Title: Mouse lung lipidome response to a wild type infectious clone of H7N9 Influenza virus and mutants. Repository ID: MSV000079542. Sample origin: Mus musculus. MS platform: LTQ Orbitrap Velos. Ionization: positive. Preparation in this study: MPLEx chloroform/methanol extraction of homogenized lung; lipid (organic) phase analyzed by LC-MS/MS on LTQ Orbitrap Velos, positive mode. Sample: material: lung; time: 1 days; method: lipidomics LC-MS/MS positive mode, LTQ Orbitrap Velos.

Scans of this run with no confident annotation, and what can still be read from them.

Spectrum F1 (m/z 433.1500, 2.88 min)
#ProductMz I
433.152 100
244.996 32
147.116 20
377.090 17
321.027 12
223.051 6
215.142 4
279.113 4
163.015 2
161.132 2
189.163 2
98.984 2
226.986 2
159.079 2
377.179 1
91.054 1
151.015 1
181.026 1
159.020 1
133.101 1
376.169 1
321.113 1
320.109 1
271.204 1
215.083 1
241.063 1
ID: Neutral losses: C4H8 to 377.090. Fragments with one fitting formula: 161.132 C12H17+, 147.116 C11H15+. Formula: undetermined. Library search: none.

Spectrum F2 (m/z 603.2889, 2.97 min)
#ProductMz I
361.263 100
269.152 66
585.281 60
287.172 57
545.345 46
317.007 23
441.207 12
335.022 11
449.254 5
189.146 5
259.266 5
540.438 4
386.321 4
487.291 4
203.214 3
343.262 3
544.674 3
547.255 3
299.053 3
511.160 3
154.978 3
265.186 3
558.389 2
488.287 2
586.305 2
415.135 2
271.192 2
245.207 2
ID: Neutral losses: H2O to 585.281. Best ion formula, uncertain: C29H48O11P+. This scan alone may not settle the call.

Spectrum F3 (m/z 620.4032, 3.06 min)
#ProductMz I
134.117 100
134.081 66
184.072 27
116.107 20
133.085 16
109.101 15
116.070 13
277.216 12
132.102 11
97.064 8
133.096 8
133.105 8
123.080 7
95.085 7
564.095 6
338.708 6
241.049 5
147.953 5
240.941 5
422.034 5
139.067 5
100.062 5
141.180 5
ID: Fragments with one fitting formula: 134.117 C6H16NO2+, 134.081 C5H12NO3+, 116.107 C6H14NO+. Formula: undetermined. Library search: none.

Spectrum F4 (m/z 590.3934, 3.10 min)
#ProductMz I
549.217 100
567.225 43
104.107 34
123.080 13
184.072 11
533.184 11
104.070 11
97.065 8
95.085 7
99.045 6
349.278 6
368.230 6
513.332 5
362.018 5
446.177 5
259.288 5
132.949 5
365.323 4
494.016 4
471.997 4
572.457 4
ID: Fragments with one fitting formula: 123.080 C8H11O+, 104.107 C5H14NO+, 104.070 C4H10NO2+. Commonly read as 104.107 (choline), though other structures fit. Formula: undetermined. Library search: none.

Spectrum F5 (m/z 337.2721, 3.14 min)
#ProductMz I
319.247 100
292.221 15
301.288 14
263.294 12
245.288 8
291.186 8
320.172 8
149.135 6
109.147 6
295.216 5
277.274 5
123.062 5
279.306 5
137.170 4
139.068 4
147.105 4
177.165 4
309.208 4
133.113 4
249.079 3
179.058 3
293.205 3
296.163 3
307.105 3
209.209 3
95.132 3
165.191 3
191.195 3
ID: The ion is C21H37O3+. This scan alone may not settle the call. Some main peaks are unassigned, so the spectrum may be mixed.

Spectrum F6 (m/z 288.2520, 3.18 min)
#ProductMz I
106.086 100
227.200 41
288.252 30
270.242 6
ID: Likely Lauryl diethanolamide, CCCCCCCCCCCC(=O)N(CCO)CCO or a close isomer (C16H33NO3, [M+H]+).
Candidates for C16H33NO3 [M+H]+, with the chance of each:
  Lauryl diethanolamide, CCCCCCCCCCCC(=O)N(CCO)CCO (43%)
  not listed (57%)

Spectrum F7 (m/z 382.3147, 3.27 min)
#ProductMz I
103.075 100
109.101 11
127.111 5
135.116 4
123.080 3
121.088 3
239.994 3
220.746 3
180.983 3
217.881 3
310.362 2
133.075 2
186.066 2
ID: Fragments with one fitting formula: 109.101 C8H13+, 103.075 C5H11O2+. Formula: undetermined. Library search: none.

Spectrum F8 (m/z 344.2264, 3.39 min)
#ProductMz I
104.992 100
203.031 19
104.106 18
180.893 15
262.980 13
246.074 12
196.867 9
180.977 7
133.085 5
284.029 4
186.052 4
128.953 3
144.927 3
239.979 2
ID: The ion is C14H34NO8+. Some main peaks are unassigned, so the spectrum may be mixed.

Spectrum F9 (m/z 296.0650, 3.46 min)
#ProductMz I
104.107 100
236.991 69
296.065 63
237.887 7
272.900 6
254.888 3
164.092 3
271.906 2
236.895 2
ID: Neutral losses: C3H9N to 236.991. Main product ions: 236.991 C5H11KO6P+, 104.107 C5H14NO+. Tentatively Glycero-3-phosphocholine, C[N+](C)(C)CCOP(=O)([O-])OCC(O)CO (C8H20NO6P, [M+K]+).
Candidates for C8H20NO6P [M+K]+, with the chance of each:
  Glycero-3-phosphocholine, C[N+](C)(C)CCOP(=O)([O-])OCC(O)CO (68%)
  not listed (32%)

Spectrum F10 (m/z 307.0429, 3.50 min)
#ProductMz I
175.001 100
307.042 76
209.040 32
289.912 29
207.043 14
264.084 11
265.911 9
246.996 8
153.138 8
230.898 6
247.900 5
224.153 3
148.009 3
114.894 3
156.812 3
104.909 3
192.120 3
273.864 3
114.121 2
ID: Neutral losses: C5H8O4 to 175.001. Formula candidates: C15H12FO4S+, score 0.09. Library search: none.

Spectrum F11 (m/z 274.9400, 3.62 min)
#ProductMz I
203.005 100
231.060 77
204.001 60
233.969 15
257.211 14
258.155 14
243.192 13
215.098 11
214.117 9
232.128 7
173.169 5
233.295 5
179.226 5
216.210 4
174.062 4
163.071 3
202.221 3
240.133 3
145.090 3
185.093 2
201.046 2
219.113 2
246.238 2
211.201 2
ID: Likely inorganic or metal-containing ion. This scan alone may not settle the call.

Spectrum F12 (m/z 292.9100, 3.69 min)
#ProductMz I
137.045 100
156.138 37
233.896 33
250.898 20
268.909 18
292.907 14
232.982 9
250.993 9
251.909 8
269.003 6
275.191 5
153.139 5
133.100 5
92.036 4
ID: Likely inorganic or metal-containing ion. This scan alone may not settle the call.

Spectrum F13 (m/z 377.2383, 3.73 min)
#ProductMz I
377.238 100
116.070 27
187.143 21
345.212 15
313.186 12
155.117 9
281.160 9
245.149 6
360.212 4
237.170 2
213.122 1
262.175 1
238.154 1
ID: Neutral losses: NH3 to 360.212, CH4O to 345.212. Tentatively COC(=O)NCCCNCCCCN(CCCNC(=O)OC)C(=O)OC (C16H32N4O6, [M+H]+).
Candidates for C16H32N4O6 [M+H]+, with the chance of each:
  COC(=O)NCCCNCCCCN(CCCNC(=O)OC)C(=O)OC (70%)
  not listed (30%)

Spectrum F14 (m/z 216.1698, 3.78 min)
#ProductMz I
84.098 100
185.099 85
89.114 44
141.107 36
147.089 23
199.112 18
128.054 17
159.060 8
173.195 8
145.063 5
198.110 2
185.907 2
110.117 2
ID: The ion is C10H22N3O2+. This scan alone may not settle the call. Some main peaks are unassigned, so the spectrum may be mixed.

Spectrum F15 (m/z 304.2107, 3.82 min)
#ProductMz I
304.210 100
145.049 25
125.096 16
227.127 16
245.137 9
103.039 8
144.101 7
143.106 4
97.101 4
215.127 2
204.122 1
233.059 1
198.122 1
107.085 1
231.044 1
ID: Neutral losses: C3H9N to 245.137. Tentatively the lipid CAR 8:0;O (C15H29NO5, [M+H]+).

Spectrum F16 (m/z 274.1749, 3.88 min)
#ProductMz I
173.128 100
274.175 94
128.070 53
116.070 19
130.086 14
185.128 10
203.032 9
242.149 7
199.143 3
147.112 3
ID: Best ion formula, uncertain: C12H24N3O4+.

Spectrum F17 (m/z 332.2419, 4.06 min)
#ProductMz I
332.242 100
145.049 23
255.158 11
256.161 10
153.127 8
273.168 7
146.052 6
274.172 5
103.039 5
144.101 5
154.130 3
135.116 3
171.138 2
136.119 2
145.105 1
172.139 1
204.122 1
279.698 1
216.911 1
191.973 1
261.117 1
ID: Neutral losses: C3H9N to 273.168. Fragment formulas: 255.158 C14H23O4+, 153.127 C10H17O+, 145.049 C6H9O4+. Tentatively the lipid CAR 10:0;O (C17H33NO5, [M+H]+).

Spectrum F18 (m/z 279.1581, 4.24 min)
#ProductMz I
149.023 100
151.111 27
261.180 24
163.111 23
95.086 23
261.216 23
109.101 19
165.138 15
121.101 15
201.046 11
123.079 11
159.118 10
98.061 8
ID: Ion C16H23O4+, likely [M+H]+ of C16H22O4; structure open. Likely class: Benzene and substituted derivatives.
Candidates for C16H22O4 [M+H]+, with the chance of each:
  Dibutyl phthalate, CCCCOC(=O)c1ccccc1C(=O)OCCCC (9%)
  Diisobutyl phthalate, CC(C)COC(=O)c1ccccc1C(=O)OCC(C)C (3%)
  not listed (88%)

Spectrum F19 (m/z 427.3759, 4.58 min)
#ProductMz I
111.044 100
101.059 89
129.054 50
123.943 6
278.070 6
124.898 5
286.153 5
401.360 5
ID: Ion C26H51O4+, likely [M+H]+ of C26H50O4; structure open. Likely class: Fatty Acyls.
Candidates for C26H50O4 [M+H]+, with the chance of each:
  bis(8-methylnonyl) hexanedioate, CC(C)CCCCCCCOC(=O)CCCCC(=O)OCCCCCCCC(C)C (21%)
  didecyl hexanedioate, CCCCCCCCCCOC(=O)CCCCC(=O)OCCCCCCCCCC (8%)
  bis(5-methyl-2-propan-2-ylhexyl) hexanedioate, CC(C)CCC(COC(=O)CCCCC(=O)OCC(CCC(C)C)C(C)C)C(C)C (3%)
  not listed (68%)
